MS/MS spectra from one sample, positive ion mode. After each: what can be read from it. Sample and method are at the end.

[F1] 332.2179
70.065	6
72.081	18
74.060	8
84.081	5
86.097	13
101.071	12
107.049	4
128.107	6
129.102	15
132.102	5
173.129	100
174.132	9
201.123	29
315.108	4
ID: Ion C15H30N3O5+, likely [M+H]+ of C15H29N3O5; structure open. RT = 1.8 min.
Ranked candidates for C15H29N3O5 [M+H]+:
  0.20 Thr-Val-Leu, CC(C)CC(NC(=O)C(NC(=O)C(N)C(C)O)C(C)C)C(=O)O
  0.14 Thr-Val-Ile, CCC(C)C(NC(=O)C(NC(=O)C(N)C(C)O)C(C)C)C(=O)O
  0.66 something else

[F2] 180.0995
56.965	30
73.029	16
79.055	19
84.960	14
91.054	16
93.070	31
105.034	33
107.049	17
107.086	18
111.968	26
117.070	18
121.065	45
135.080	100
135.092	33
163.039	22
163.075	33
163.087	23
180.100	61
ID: Fragments with one fitting formula: 135.092 C8H11N2+, 73.029 C3H5O2+. RT = 1.8 min

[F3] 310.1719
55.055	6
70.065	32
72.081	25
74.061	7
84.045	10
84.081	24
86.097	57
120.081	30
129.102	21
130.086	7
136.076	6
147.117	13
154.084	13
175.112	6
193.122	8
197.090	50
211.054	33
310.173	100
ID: Ion C13H25N3NaO4+, likely [M+Na]+ of C13H25N3O4; structure open. RT = 1.8 min

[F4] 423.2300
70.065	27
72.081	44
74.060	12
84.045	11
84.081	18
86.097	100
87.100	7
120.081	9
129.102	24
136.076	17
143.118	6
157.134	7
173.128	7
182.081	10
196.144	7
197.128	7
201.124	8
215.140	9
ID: Fragments with one fitting formula: 86.097 C5H12N+, 84.081 C5H10N+, 74.060 C3H8NO+, 72.081 C4H10N+, 70.065 C4H8N+. Commonly read as 86.097 (leucine or isoleucine immonium), 84.081 (lysine or pipecolate immonium), 70.065 (proline immonium), though other structures fit. RT = 1.8 min

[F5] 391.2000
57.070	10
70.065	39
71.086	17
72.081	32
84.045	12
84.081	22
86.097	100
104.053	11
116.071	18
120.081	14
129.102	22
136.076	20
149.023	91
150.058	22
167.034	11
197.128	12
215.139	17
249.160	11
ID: Fragments with one fitting formula: 116.071 C5H10NO2+, 86.097 C5H12N+, 84.081 C5H10N+, 72.081 C4H10N+, 70.065 C4H8N+. Commonly read as 86.097 (leucine or isoleucine immonium), 84.081 (lysine or pipecolate immonium), 70.065 (proline immonium), though other structures fit. RT = 1.8 min

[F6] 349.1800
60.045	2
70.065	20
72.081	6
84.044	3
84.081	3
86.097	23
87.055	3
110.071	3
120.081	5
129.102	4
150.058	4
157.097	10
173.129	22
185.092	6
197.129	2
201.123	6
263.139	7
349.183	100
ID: Fragments with one fitting formula: 120.081 C8H10N+, 86.097 C5H12N+, 84.081 C5H10N+, 72.081 C4H10N+, 70.065 C4H8N+. Commonly read as 120.081 (phenylalanine immonium), 86.097 (leucine or isoleucine immonium), 70.065 (proline immonium), though other structures fit. Ranked ion formulas (unconfirmed): C15H29N2O5S+ (score 0.14, explains 96%). RT = 1.9 min

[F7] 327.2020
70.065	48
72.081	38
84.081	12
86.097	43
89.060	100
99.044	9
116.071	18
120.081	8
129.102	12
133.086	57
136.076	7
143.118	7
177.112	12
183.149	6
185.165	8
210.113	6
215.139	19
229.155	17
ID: Fragments with one fitting formula: 116.071 C5H10NO2+, 89.060 C4H9O2+, 86.097 C5H12N+, 72.081 C4H10N+, 70.065 C4H8N+. Commonly read as 89.060 (polyethylene glycol unit), 86.097 (leucine or isoleucine immonium), 70.065 (proline immonium), though other structures fit. Ranked ion formulas (unconfirmed): C15H27N4O4+ (score 0.25, explains 95%). RT = 1.9 min

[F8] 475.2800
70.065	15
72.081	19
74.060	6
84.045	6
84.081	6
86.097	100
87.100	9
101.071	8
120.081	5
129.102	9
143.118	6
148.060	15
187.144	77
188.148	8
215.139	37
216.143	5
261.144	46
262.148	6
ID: Ion C21H39N4O8+, likely [M+H]+ of C21H38N4O8; structure open. RT = 1.9 min

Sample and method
Sample origin: Rattus norvegicus
Mass spectrometer: Q Exactive
Material: feces
Project: ONR RatStudy
Accession: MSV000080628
